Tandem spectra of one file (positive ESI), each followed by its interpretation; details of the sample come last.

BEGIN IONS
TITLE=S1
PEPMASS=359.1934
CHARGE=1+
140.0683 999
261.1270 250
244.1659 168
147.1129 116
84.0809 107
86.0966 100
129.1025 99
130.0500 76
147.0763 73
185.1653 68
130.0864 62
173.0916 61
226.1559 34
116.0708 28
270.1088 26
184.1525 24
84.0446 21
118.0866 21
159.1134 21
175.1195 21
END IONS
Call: Low-mass fragments fit 173.0916 C7H13N2O3+, 147.1129 C6H15N2O2+, 147.0763 C5H11N2O3+, 130.0864 C6H12NO2+, 130.0500 C5H8NO3+, 129.1025 C6H13N2O+, 86.0966 C5H12N+, 84.0809 C5H10N+. No formula scored well. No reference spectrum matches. RT = 35 s

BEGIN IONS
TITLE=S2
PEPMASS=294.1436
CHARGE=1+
294.1427 999 C12H21N3NaO4+ (precursor)
195.0742 638 C7H12N2NaO3+ (C5H9NO lost)
129.1022 410 C6H13N2O+
120.0809 380 C8H10N+
84.0810 335 C5H10N+
147.1128 243 C6H15N2O2+
112.0509 206 C4H6N3O+
84.0447 157 C4H6NO+
130.0864 148 C6H12NO2+
136.0761 137 C8H10NO+
136.0618 115
197.0894 95 C7H14N2NaO3+ (C5H7NO lost)
86.0965 85 C5H12N+
138.0528 72 C5H9NNaO2+
101.1075 65 C5H13N2+
114.1030 65 C5H12N3+
97.0287 64 C5H5O2+
269.1231 60
268.1404 57
130.0503 56 C5H8NO3+
140.0683 54 C5H11NNaO2+
277.1634 47
110.0711 45 C5H8N3+
206.0928 43 C10H12N3O2+ (C2H9NaO2 lost)
102.0552 41 C4H8NO2+
276.1377 39
289.0704 39
157.9614 38
131.0809 36 C5H11N2O2+
134.0439 34
104.0529 33
86.0247 30 C3H4NO2+
END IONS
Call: C12H21N3NaO4+; most likely C12H21N3O4 as [M+Na]+. No structure assigned. A better scan would help confirm this. RT = 40 s

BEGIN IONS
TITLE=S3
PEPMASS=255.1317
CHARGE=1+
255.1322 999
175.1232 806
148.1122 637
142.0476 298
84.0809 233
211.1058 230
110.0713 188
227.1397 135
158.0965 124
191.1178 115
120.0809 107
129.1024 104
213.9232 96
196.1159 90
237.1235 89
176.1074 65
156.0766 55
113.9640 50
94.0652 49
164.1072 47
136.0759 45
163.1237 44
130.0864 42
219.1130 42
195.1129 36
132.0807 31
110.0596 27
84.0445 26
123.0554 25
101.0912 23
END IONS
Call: C10H20N2NaO4+; most likely C10H20N2O4 as [M+Na]+. No structure assigned. RT = 44 s

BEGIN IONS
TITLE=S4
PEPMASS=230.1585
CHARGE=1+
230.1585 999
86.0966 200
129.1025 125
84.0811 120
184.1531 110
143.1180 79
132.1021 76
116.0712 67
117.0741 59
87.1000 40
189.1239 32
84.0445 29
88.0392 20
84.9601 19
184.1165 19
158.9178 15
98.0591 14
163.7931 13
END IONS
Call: C11H21N2O3+; most likely C11H20N2O3 as [M+H]+. No structure assigned. Likely class: Carboxylic acids and derivatives. What was isolated is the M+1 isotope of that ion. RT = 52 s

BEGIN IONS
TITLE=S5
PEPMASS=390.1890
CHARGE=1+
132.1020 999 C6H14NO2+
86.0966 739 C5H12N+
84.0446 553 C4H6NO+
241.0823 351 C10H13N2O5+
195.0766 314 C9H11N2O3+
102.0550 274 C4H8NO2+
231.0975 260 C9H15N2O5+
213.0875 219 C9H13N2O4+
243.1344 193 C11H19N2O4+
167.0820 183 C8H11N2O2+
129.0658 162 C5H9N2O2+
197.1282 140 C10H17N2O2+
129.1025 115 C6H13N2O+
259.0930 111 C10H15N2O6+
84.0810 84 C5H10N+
168.0658 56 C8H10NO3+
130.1061 54
354.1661 48 C16H24N3O6+ (2 H2O lost)
241.1378 36
241.0599 31
130.0499 31
227.1007 30
204.1292 25
223.0705 25
372.1738 24
148.0605 24
110.0715 22
128.0318 22
181.8751 21
END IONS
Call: [M+H]+ of C16H27N3O8; a weak lead is Glu-Glu-Leu, CC(C)CC(NC(=O)C(CCC(=O)O)NC(=O)C(N)CCC(=O)O)C(=O)O or something close to it. RT = 91 s.
Possible structures for C16H27N3O8 [M+H]+ (probability): Glu-Glu-Leu, CC(C)CC(NC(=O)C(CCC(=O)O)NC(=O)C(N)CCC(=O)O)C(=O)O: 0.34; Glu-Glu-Ile, CCC(C)C(NC(=O)C(CCC(=O)O)NC(=O)C(N)CCC(=O)O)C(=O)O: 0.10; none of these: 0.56

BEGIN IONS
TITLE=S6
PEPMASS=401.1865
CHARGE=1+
155.0816 999 C7H11N2O2+
127.0867 766 C6H11N2O+
104.0529 417 C4H10NS+
229.1550 391 C11H21N2O3+
175.1192 368 C6H15N4O2+
86.0966 351 C5H12N+
116.0707 274 C5H10NO2+
286.1224 210 C12H20N3O3S+
258.1263 122 C11H20N3O2S+
270.1085 109 C11H16N3O5+
224.1035 88 C10H14N3O3+
199.1803 75 C11H23N2O+
252.0981 68 C11H14N3O4+
268.1105 59
213.0873 51 C9H13N2O4+
247.1116 51 C10H19N2O3S+
271.1761 49 C12H23N4O3+
185.0919 47 C8H13N2O3+
158.0930 46 C6H12N3O2+
112.0871 44 C5H10N3+
127.0503 37
115.0866 37
366.2500 36
129.1025 35
156.1132 33
145.0607 33
227.1761 31
84.0809 31
210.1234 30
130.0974 29
157.1093 27
286.1751 26
183.1497 26
355.1994 25
132.1017 24
262.0889 22
END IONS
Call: Ion formula probably C17H29N4O5S+. RT = 106 s

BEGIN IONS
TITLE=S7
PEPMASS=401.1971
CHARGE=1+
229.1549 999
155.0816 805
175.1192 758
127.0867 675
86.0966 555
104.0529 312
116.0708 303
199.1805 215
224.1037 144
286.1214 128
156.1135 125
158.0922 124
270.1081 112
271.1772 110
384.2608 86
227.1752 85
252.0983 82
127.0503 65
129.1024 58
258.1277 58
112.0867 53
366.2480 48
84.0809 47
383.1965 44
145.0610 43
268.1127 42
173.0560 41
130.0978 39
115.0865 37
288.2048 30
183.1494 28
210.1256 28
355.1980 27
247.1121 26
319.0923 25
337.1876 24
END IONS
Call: Low-mass fragments fit 158.0922 C6H12N3O2+, 156.1135 C7H14N3O+, 155.0816 C7H11N2O2+, 129.1024 C6H13N2O+, 127.0867 C6H11N2O+, 127.0503 C5H7N2O2+, 116.0708 C5H10NO2+, 112.0867 C5H10N3+, 86.0966 C5H12N+. Commonly read as 86.0966 (leucine or isoleucine immonium), though other structures fit. Ranked ion formulas (unconfirmed): C16H29N6O4S+ (97% of fragment height). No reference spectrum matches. RT = 107 s

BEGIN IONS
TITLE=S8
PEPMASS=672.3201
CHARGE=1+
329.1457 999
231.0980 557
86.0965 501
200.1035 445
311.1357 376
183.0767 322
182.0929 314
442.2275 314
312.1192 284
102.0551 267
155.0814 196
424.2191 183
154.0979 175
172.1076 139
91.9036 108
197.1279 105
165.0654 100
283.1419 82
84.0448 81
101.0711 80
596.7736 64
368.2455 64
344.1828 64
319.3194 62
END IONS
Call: Low-mass fragments fit 172.1076 C7H14N3O2+, 154.0979 C7H12N3O+, 102.0551 C4H8NO2+, 101.0711 C4H9N2O+, 86.0965 C5H12N+, 84.0448 C4H6NO+. Commonly read as 86.0965 (leucine or isoleucine immonium), though other structures fit. No formula scored well. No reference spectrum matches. RT = 111 s

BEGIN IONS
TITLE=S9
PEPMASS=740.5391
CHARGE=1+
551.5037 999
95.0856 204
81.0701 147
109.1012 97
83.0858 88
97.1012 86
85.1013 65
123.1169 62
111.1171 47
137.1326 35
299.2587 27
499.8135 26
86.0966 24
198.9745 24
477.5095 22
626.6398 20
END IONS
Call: Low-mass fragments fit 123.1169 C9H15+, 109.1012 C8H13+, 97.1012 C7H13+, 95.0856 C7H11+, 85.1013 C6H13+, 83.0858 C6H11+, 81.0701 C6H9+. Ranked ion formulas (unconfirmed): C45H75NO5P+ (80% of fragment height). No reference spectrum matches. RT = 291 s

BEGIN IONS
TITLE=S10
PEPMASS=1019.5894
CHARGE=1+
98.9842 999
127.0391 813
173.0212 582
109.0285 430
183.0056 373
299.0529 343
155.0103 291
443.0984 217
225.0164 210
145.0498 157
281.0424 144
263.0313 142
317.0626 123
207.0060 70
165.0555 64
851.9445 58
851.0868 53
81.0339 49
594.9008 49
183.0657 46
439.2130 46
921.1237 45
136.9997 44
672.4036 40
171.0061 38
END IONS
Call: Low-mass fragments fit 145.0498 C6H9O4+, 127.0391 C6H7O3+, 109.0285 C6H5O2+. No formula scored well. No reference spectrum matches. RT = 305 s

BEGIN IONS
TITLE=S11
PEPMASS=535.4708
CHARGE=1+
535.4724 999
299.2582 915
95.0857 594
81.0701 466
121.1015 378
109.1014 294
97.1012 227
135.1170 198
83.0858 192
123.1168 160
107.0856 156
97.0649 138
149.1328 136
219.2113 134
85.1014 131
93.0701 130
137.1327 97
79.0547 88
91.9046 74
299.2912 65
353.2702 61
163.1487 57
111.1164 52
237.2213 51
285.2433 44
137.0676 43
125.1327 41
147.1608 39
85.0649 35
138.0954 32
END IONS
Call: Low-mass fragments fit 163.1487 C12H19+, 149.1328 C11H17+, 137.1327 C10H17+, 135.1170 C10H15+, 123.1168 C9H15+, 121.1015 C9H13+, 111.1164 C8H15+, 109.1014 C8H13+, 107.0856 C8H11+, 97.1012 C7H13+, 97.0649 C6H9O+, 95.0857 C7H11+, 93.0701 C7H9+, 85.1014 C6H13+, 83.0858 C6H11+, 81.0701 C6H9+, 79.0547 C6H7+. Ranked ion formulas (unconfirmed): C34H63O4+ (94% of fragment height). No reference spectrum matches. RT = 307 s

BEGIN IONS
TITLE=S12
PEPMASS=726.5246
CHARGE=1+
537.4880 999 C34H65O4+
95.0857 188 C7H11+
81.0702 125 C6H9+
299.2588 100 C18H35O3+
109.1014 99 C8H13+
83.0858 96 C6H11+
97.1013 67 C7H13+
123.1170 65 C9H15+
85.1014 51 C6H13+
300.2610 44
111.1169 42 C8H15+
137.1330 39
571.4700 26
669.4435 22
125.1329 21
120.9664 20
END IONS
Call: C37H77NO10P+; most likely C37H73O10P as [M+NH4]+. No structure assigned. RT = 321 s

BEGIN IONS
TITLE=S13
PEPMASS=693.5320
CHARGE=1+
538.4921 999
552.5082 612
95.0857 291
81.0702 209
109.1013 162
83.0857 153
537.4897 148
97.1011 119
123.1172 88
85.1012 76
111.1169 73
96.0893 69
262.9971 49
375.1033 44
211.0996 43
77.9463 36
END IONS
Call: Low-mass fragments fit 123.1172 C9H15+, 111.1169 C8H15+, 109.1013 C8H13+, 97.1011 C7H13+, 95.0857 C7H11+, 85.1012 C6H13+, 83.0857 C6H11+, 81.0702 C6H9+. No formula scored well. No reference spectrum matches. RT = 418 s

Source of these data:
Organism: Bacillus subtilis
Instrument: Q Exactive
Preparation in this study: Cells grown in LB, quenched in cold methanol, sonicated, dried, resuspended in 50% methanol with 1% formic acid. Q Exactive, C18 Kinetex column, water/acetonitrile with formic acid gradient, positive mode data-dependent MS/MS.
Title: Bacillus-Fungus interaction IV
